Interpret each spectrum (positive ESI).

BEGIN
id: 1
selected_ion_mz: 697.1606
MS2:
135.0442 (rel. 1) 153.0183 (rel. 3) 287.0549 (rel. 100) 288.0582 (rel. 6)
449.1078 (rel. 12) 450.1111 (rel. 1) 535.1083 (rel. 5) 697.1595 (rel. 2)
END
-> Ion C30H33O19+, likely [M+H]+ of C30H32O19; structure open. Class: Flavonoids. Energy setting: 27.5.
Annotated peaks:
- 697.1595 = precursor
- 535.1083 = C24H23O14+
- 449.1078 = C21H21O11+
- 287.0549 = C15H11O6+

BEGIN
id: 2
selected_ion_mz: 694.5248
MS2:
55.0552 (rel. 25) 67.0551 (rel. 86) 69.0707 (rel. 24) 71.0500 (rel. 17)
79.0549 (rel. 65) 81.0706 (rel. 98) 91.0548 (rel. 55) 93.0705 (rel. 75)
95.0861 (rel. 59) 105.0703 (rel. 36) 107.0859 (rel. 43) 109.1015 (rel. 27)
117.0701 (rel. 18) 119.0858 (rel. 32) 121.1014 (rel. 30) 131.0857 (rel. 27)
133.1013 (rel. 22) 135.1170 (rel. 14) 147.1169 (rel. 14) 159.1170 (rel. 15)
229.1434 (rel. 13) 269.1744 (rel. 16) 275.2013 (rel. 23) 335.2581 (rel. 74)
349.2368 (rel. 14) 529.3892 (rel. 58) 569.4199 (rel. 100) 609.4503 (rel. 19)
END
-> Fragments with one fitting formula: 159.1170 C12H15+, 147.1169 C11H15+, 135.1170 C10H15+, 133.1013 C10H13+, 131.0857 C10H11+, 121.1014 C9H13+, 119.0858 C9H11+, 117.0701 C9H9+, 109.1015 C8H13+, 107.0859 C8H11+, 105.0703 C8H9+, 95.0861 C7H11+, 93.0705 C7H9+, 91.0548 C7H7+, 81.0706 C6H9+, 79.0549 C6H7+. Energy setting: 27.5.

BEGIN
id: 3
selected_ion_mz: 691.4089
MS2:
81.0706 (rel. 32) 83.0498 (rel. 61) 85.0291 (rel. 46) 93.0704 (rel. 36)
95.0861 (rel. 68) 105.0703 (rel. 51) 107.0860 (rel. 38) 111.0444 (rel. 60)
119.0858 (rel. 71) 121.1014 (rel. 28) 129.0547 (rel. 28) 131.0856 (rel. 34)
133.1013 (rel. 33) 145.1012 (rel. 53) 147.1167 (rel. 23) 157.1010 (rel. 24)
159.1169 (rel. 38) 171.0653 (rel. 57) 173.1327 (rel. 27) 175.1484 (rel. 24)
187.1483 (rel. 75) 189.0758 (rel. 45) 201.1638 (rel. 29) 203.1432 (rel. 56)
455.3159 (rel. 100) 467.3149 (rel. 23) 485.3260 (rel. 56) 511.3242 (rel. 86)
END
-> Ion C38H59O11+, likely [M+H]+ of C38H58O11; structure open. Energy setting: 27.5.
Annotated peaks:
- 485.3260 = C30H45O5+
- 455.3159 = C29H43O4+
- 203.1432 = C14H19O+
- 201.1638 = C15H21+
- 189.0758 = C8H13O5+
- 187.1483 = C14H19+
- 175.1484 = C13H19+
- 173.1327 = C13H17+
- 171.0653 = C8H11O4+
- 159.1169 = C12H15+
- 157.1010 = C12H13+
- 147.1167 = C11H15+
- 145.1012 = C11H13+
- 133.1013 = C10H13+
- 131.0856 = C10H11+
- 129.0547 = C6H9O3+
- 121.1014 = C9H13+
- 119.0858 = C9H11+
- 111.0444 = C6H7O2+
- 107.0860 = C8H11+
- 105.0703 = C8H9+
- 95.0861 = C7H11+
- 93.0704 = C7H9+
- 85.0291 = C4H5O2+
- 83.0498 = C5H7O+
- 81.0706 = C6H9+

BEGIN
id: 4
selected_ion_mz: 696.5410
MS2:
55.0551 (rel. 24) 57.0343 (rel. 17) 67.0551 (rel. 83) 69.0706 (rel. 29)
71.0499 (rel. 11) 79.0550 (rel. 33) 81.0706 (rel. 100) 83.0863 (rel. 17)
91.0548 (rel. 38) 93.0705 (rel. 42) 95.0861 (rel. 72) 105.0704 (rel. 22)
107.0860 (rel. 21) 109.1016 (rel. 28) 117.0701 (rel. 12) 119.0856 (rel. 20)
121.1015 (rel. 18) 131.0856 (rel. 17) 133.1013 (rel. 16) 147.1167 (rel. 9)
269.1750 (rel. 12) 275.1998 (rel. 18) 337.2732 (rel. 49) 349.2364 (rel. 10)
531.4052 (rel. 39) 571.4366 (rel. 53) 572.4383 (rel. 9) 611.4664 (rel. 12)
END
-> Ion C40H74NO8+, likely [M+NH4]+ of C40H70O8; structure open. Energy setting: 27.5.
Annotated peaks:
- 269.1750 = C15H25O4+
- 147.1167 = C11H15+
- 133.1013 = C10H13+
- 131.0856 = C10H11+
- 121.1015 = C9H13+
- 119.0856 = C9H11+
- 117.0701 = C9H9+
- 109.1016 = C8H13+
- 107.0860 = C8H11+
- 105.0704 = C8H9+
- 95.0861 = C7H11+
- 93.0705 = C7H9+
- 91.0548 = C7H7+
- 83.0863 = C6H11+
- 81.0706 = C6H9+
- 79.0550 = C6H7+
- 71.0499 = C4H7O+
- 69.0706 = C5H9+
- 67.0551 = C5H7+
- 57.0343 = C3H5O+
- 55.0551 = C4H7+

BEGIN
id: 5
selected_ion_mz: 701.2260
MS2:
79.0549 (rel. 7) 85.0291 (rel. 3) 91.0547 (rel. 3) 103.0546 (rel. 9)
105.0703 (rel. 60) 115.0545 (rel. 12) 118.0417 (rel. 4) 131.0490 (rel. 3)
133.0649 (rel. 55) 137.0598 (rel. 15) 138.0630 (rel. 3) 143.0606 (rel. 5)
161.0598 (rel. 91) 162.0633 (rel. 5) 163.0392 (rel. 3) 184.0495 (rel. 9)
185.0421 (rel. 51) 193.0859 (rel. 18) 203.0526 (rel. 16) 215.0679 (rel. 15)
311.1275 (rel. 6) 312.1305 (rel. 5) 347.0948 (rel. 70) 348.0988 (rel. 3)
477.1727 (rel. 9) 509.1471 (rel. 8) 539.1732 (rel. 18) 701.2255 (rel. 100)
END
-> Ion C29H42NaO18+, likely [M+Na]+ of C29H42O18; structure open. Energy setting: 27.5.
Annotated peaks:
- 701.2255 = precursor
- 539.1732 = C23H32NaO13+
- 347.0948 = C12H20NaO10+
- 215.0679 = C11H12NaO3+
- 203.0526 = C6H12NaO6+
- 193.0859 = C11H13O3+
- 185.0421 = C6H10NaO5+
- 161.0598 = C10H9O2+
- 137.0598 = C8H9O2+
- 133.0649 = C9H9O+
- 115.0545 = C9H7+
- 105.0703 = C8H9+
- 103.0546 = C8H7+
- 79.0549 = C6H7+
Chance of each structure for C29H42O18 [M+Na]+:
- Tangshenoside I, COc1cc(C=CCOC(=O)CC(C)(CC(=O)O)OC2OC(CO)C(O)C(O)C2O)cc(OC)c1OC1OC(CO)C(O)C(O)C1O 0.15
- none of these 0.85

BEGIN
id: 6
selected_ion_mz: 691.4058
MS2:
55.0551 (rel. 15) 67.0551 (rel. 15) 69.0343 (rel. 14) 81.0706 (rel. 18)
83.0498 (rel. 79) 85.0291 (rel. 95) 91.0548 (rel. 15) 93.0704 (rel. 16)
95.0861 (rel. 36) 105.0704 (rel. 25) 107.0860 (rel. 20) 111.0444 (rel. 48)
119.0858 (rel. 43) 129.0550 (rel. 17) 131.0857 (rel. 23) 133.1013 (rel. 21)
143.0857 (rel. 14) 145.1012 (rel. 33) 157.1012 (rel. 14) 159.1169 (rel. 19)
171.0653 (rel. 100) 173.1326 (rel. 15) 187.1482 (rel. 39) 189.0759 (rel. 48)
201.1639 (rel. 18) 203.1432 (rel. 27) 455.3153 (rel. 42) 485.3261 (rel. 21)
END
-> Ion C38H59O11+, likely [M+H]+ of C38H58O11; structure open. Class: Prenol lipids. Energy setting: 27.5.
Annotated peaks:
- 485.3261 = C30H45O5+
- 455.3153 = C29H43O4+
- 203.1432 = C14H19O+
- 201.1639 = C15H21+
- 189.0759 = C8H13O5+
- 187.1482 = C14H19+
- 173.1326 = C13H17+
- 171.0653 = C8H11O4+
- 159.1169 = C12H15+
- 157.1012 = C12H13+
- 145.1012 = C11H13+
- 143.0857 = C11H11+
- 133.1013 = C10H13+
- 131.0857 = C10H11+
- 129.0550 = C6H9O3+
- 119.0858 = C9H11+
- 111.0444 = C6H7O2+
- 107.0860 = C8H11+
- 105.0704 = C8H9+
- 95.0861 = C7H11+
- 93.0704 = C7H9+
- 91.0548 = C7H7+
- 85.0291 = C4H5O2+
- 83.0498 = C5H7O+
- 81.0706 = C6H9+
- 69.0343 = C4H5O+
- 67.0551 = C5H7+
- 55.0551 = C4H7+

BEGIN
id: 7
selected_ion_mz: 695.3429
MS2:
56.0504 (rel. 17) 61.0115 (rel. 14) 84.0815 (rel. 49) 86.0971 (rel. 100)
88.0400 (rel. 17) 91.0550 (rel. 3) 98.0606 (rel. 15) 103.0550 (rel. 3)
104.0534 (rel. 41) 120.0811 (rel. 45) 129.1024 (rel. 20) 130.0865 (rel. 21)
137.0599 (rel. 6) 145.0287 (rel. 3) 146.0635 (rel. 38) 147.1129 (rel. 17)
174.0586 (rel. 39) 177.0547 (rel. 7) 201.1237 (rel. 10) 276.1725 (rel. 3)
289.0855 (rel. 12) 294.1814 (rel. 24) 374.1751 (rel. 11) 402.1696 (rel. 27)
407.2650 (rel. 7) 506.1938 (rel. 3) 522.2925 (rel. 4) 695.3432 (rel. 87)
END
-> Fragments with one fitting formula: 147.1129 C6H15N2O2+, 130.0865 C6H12NO2+, 129.1024 C6H13N2O+, 120.0811 C8H10N+, 98.0606 C5H8NO+, 88.0400 C3H6NO2+, 86.0971 C5H12N+, 84.0815 C5H10N+. Energy setting: 27.5.

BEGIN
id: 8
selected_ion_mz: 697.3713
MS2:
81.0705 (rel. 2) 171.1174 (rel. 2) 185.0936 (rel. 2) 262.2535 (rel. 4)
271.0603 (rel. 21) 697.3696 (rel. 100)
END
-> Fragments with one fitting formula: 171.1174 C13H15+, 81.0705 C6H9+. Energy setting: 27.5.

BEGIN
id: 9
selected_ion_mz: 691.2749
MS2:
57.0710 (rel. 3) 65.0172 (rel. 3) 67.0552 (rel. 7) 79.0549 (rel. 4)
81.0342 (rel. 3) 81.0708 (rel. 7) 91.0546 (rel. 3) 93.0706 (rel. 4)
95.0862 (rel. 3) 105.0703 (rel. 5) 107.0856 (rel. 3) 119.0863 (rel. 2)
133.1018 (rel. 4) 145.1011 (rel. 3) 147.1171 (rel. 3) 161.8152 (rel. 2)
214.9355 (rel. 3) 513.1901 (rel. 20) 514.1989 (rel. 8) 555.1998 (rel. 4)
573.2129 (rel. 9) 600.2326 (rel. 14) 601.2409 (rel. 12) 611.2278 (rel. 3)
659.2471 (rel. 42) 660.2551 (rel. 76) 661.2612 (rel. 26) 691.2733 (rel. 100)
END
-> Fragments with one fitting formula: 133.1018 C10H13+, 105.0703 C8H9+, 93.0706 C7H9+, 79.0549 C6H7+. Energy setting: 27.5.

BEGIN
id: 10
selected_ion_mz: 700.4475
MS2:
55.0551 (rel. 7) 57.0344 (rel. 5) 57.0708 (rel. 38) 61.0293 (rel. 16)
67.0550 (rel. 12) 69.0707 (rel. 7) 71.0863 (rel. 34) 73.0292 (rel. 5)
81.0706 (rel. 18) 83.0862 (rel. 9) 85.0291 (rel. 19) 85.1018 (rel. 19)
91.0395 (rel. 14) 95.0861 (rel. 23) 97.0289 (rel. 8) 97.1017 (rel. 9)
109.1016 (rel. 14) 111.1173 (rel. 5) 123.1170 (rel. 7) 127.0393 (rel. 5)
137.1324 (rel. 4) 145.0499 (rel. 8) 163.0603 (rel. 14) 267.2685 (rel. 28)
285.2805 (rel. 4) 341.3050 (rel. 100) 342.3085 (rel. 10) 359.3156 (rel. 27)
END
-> Best ion formula, uncertain: C33H66NO14+. Energy setting: 27.5.
Annotated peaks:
- 359.3156 = C21H43O4+
- 341.3050 = C21H41O3+
- 267.2685 = C18H35O+
- 163.0603 = C6H11O5+
- 145.0499 = C6H9O4+
- 127.0393 = C6H7O3+
- 123.1170 = C9H15+
- 111.1173 = C8H15+
- 109.1016 = C8H13+
- 97.1017 = C7H13+
- 97.0289 = C5H5O2+
- 95.0861 = C7H11+
- 91.0395 = C3H7O3+
- 85.1018 = C6H13+
- 85.0291 = C4H5O2+
- 83.0862 = C6H11+
- 81.0706 = C6H9+
- 73.0292 = C3H5O2+
- 71.0863 = C5H11+
- 69.0707 = C5H9+
- 67.0550 = C5H7+
- 61.0293 = C2H5O2+
- 57.0708 = C4H9+
- 57.0344 = C3H5O+
- 55.0551 = C4H7+

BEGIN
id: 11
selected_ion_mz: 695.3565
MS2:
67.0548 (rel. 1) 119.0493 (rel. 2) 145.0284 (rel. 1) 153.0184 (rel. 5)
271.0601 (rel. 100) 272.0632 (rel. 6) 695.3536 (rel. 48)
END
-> Candidate ion formulas, none certain: C43H51O8+, score 0.09. Energy setting: 27.5.

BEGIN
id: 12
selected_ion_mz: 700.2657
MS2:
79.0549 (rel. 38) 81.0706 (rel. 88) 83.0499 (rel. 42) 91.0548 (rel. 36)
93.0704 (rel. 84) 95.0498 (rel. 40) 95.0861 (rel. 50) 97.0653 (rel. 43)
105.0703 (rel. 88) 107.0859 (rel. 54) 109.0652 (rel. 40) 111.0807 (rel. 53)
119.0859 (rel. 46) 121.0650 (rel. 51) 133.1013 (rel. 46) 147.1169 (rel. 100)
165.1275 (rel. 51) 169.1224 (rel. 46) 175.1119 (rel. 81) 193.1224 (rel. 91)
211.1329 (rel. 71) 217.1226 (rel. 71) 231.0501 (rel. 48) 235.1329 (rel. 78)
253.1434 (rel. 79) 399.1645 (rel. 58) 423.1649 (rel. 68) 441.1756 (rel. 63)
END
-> Ion C28H46NO19+, likely [M+NH4]+ of C28H42O19; structure open. Energy setting: 27.5.
Annotated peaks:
- 441.1756 = C21H29O10+
- 253.1434 = C14H21O4+
- 235.1329 = C14H19O3+
- 231.0501 = C9H11O7+
- 217.1226 = C14H17O2+
- 211.1329 = C12H19O3+
- 193.1224 = C12H17O2+
- 175.1119 = C12H15O+
- 169.1224 = C10H17O2+
- 165.1275 = C11H17O+
- 147.1169 = C11H15+
- 133.1013 = C10H13+
- 121.0650 = C8H9O+
- 119.0859 = C9H11+
- 111.0807 = C7H11O+
- 109.0652 = C7H9O+
- 107.0859 = C8H11+
- 105.0703 = C8H9+
- 97.0653 = C6H9O+
- 95.0861 = C7H11+
- 95.0498 = C6H7O+
- 93.0704 = C7H9+
- 91.0548 = C7H7+
- 83.0499 = C5H7O+
- 81.0706 = C6H9+
- 79.0549 = C6H7+

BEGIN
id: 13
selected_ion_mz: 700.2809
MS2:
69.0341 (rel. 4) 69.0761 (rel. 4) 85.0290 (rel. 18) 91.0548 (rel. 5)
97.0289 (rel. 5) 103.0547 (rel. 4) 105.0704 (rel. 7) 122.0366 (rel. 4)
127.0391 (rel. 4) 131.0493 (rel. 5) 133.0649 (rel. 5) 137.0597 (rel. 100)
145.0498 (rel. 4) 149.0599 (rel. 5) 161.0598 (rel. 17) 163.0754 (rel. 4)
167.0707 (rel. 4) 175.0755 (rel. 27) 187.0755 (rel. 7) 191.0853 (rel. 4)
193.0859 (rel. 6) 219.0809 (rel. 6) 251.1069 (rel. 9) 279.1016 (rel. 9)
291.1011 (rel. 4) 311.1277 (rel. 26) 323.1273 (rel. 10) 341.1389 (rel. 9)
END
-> [M+NH4]+ of C32H42O16; a weak lead is COc1cc(C2Oc3c(OC)cc(C=CCOC4OC(CO)C(O)C(O)C4O)cc3C2CO)ccc1OC1OC(CO)C(O)C(O)C1O or something close to it. Class: 2-arylbenzofuran flavonoids. Energy setting: 27.5.
Annotated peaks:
- 341.1389 = C20H21O5+
- 311.1277 = C19H19O4+
- 279.1016 = C18H15O3+
- 251.1069 = C17H15O2+
- 219.0809 = C16H11O+
- 193.0859 = C11H13O3+
- 191.0853 = C15H11+
- 187.0755 = C12H11O2+
- 175.0755 = C11H11O2+
- 163.0754 = C10H11O2+
- 161.0598 = C10H9O2+
- 149.0599 = C9H9O2+
- 145.0498 = C6H9O4+
- 137.0597 = C8H9O2+
- 133.0649 = C9H9O+
- 131.0493 = C9H7O+
- 127.0391 = C6H7O3+
- 105.0704 = C8H9+
- 103.0547 = C8H7+
- 97.0289 = C5H5O2+
- 91.0548 = C7H7+
- 85.0290 = C4H5O2+

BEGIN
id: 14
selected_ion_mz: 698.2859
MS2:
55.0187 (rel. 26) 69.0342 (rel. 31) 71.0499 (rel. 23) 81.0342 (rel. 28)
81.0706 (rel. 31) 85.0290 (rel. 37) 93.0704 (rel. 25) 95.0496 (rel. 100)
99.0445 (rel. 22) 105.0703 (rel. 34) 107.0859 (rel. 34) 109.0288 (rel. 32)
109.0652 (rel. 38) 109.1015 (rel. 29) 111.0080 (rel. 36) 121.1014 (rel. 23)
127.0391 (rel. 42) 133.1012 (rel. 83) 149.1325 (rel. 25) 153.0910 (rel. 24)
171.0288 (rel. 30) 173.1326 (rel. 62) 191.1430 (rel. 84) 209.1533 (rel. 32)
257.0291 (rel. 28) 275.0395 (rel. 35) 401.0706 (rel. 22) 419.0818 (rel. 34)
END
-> Fragments with one fitting formula: 173.1326 C13H17+, 149.1325 C11H17+, 133.1012 C10H13+, 127.0391 C6H7O3+, 121.1014 C9H13+, 111.0080 C5H3O3+, 109.1015 C8H13+, 109.0652 C7H9O+, 109.0288 C6H5O2+, 107.0859 C8H11+, 105.0703 C8H9+, 99.0445 C5H7O2+, 95.0496 C6H7O+, 93.0704 C7H9+, 85.0290 C4H5O2+, 81.0706 C6H9+, 81.0342 C5H5O+. Energy setting: 27.5.

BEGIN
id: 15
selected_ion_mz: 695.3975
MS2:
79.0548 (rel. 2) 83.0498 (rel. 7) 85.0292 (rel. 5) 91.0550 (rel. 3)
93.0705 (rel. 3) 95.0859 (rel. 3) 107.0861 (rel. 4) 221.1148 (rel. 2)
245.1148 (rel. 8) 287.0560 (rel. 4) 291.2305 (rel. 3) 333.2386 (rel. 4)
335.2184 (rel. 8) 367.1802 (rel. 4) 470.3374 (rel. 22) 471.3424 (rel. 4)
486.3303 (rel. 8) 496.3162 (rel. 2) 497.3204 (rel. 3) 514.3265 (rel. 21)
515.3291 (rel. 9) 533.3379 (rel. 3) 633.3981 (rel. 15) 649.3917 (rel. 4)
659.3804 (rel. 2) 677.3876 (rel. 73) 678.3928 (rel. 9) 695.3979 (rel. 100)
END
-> Losses from the precursor: H2O to 677.3876. Fragments with one fitting formula: 83.0498 C5H7O+. Energy setting: 27.5.

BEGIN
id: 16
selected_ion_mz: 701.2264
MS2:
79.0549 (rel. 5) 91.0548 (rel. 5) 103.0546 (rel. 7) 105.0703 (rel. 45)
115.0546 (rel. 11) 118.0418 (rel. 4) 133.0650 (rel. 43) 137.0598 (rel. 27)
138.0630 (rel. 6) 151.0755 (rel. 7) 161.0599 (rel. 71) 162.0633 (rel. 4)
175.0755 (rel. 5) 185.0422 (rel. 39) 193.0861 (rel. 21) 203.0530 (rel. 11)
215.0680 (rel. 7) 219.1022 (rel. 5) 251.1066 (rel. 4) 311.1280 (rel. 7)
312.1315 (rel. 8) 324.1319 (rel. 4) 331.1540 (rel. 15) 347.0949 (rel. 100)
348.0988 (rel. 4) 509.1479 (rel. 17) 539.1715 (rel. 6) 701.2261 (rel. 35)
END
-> Ion C29H42NaO18+, likely [M+Na]+ of C29H42O18; structure open. Energy setting: 27.5.
Annotated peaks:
- 701.2261 = precursor
- 509.1479 = C18H30NaO15+
- 347.0949 = C12H20NaO10+
- 331.1540 = C19H23O5+
- 311.1280 = C19H19O4+
- 219.1022 = C13H15O3+
- 215.0680 = C11H12NaO3+
- 203.0530 = C6H12NaO6+
- 193.0861 = C11H13O3+
- 185.0422 = C6H10NaO5+
- 175.0755 = C11H11O2+
- 161.0599 = C10H9O2+
- 151.0755 = C9H11O2+
- 137.0598 = C8H9O2+
- 133.0650 = C9H9O+
- 115.0546 = C9H7+
- 105.0703 = C8H9+
- 103.0546 = C8H7+
- 91.0548 = C7H7+
- 79.0549 = C6H7+
Chance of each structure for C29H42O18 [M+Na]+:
- Tangshenoside I, COc1cc(C=CCOC(=O)CC(C)(CC(=O)O)OC2OC(CO)C(O)C(O)C2O)cc(OC)c1OC1OC(CO)C(O)C(O)C1O 0.15
- none of these 0.85

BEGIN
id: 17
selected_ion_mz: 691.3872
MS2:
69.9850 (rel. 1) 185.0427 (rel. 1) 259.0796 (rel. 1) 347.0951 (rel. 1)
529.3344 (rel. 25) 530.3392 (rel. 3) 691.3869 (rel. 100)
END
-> Best ion formula, uncertain: C32H60NaO14+. Energy setting: 27.5.
Annotated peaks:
- 691.3869 = precursor
- 529.3344 = C26H50NaO9+
- 347.0951 = C12H20NaO10+

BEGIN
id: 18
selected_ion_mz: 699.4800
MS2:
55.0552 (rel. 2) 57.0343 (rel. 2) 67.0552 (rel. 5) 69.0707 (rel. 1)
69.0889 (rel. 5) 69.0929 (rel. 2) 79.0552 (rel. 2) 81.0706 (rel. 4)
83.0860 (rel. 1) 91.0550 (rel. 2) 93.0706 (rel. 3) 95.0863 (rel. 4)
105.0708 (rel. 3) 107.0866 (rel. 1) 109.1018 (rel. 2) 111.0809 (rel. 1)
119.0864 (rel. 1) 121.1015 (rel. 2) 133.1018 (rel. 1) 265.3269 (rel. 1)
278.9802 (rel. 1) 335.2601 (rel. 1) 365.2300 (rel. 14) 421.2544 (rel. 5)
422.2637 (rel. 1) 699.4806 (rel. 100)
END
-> Fragments with one fitting formula: 133.1018 C10H13+, 121.1015 C9H13+, 111.0809 C7H11O+, 109.1018 C8H13+, 93.0706 C7H9+, 83.0860 C6H11+. Energy setting: 27.5.

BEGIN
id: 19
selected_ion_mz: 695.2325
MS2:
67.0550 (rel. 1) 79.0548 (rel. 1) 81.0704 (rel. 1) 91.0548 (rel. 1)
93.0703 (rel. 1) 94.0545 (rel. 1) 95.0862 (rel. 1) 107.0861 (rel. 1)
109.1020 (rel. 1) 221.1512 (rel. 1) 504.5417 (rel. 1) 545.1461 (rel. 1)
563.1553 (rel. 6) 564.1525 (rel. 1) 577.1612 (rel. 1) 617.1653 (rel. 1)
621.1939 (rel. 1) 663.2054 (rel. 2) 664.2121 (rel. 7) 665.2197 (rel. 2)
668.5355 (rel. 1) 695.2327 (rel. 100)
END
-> Fragments with one fitting formula: 109.1020 C8H13+, 107.0861 C8H11+, 95.0862 C7H11+, 93.0703 C7H9+, 91.0548 C7H7+, 81.0704 C6H9+, 79.0548 C6H7+. Energy setting: 27.5.

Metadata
Source given for the study: Platycodon grandiflorus
MS platform: Q Exactive
Project: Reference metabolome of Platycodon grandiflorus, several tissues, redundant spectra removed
